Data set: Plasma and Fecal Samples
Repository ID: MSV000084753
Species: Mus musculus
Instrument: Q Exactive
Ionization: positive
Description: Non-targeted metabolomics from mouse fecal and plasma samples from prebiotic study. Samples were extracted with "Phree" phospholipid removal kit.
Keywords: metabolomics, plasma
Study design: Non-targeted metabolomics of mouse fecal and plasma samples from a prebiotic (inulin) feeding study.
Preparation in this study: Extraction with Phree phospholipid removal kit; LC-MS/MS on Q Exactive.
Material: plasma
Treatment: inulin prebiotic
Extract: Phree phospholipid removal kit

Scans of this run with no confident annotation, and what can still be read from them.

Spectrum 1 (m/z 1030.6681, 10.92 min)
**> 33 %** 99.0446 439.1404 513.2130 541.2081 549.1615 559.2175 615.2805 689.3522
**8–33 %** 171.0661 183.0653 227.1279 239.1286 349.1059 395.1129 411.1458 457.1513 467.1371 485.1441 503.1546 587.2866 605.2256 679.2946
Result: Low-mass fragments fit 99.0446 C5H7O2+. No confident formula. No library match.

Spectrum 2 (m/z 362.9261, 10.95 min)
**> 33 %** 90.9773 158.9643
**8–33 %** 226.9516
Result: Probably not a sample metabolite as such: salt cluster ion, C5H5O10Na6+. Confidence 0.94.

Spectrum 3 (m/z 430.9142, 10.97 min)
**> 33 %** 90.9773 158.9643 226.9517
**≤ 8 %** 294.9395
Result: Probably not a sample metabolite as such: salt cluster ion, C6H6O12Na7+. Confidence 0.84.

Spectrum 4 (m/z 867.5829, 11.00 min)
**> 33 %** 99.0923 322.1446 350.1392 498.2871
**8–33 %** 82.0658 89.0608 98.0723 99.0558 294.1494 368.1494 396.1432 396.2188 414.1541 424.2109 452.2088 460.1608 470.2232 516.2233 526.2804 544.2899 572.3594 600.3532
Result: Low-mass fragments fit 99.0923 C5H11N2+, 99.0558 C4H7N2O+, 82.0658 C5H8N+. No confident formula. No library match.

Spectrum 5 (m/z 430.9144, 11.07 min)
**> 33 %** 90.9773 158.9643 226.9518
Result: Probably not a sample metabolite as such: salt cluster ion, C6H6O12Na7+. Confidence 0.84.

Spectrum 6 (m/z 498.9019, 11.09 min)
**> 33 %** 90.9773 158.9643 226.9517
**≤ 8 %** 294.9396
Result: Probably not a sample metabolite as such: salt cluster ion, C7H3O10F6Na6+. Confidence 0.96.

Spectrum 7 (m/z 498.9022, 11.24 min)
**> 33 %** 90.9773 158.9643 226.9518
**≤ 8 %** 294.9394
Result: Probably not a sample metabolite as such: salt cluster ion, C7H3O10F6Na6+. Confidence 0.96.

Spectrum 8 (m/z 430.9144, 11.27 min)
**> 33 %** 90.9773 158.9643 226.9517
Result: Probably not a sample metabolite as such: salt cluster ion, C6H6O12Na7+. Confidence 0.84.

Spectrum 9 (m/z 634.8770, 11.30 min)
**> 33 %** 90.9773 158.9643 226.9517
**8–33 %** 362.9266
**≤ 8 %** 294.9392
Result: Reads as inorganic or metal-containing ion. Confidence 0.80.

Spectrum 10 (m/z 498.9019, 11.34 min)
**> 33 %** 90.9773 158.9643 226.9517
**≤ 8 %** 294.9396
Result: Probably not a sample metabolite as such: salt cluster ion, C7H3O10F6Na6+. Confidence 0.96.

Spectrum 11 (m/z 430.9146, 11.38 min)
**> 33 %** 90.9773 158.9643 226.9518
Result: Probably not a sample metabolite as such: salt cluster ion, C6H6O12Na7+. Confidence 0.84.

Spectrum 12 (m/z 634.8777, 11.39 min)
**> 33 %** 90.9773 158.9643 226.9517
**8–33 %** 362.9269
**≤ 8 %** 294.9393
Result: Reads as inorganic or metal-containing ion. Confidence 0.80.

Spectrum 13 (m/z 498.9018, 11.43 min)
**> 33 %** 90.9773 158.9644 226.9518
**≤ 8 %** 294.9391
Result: Probably not a sample metabolite as such: salt cluster ion, C7H3O10F6Na6+. Confidence 0.96.

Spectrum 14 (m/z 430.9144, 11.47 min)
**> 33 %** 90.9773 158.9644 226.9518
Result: Probably not a sample metabolite as such: salt cluster ion, C6H6O12Na7+. Confidence 0.84.

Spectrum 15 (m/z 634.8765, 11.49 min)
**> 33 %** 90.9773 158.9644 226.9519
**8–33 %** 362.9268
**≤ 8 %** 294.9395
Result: Reads as inorganic or metal-containing ion. Confidence 0.80.
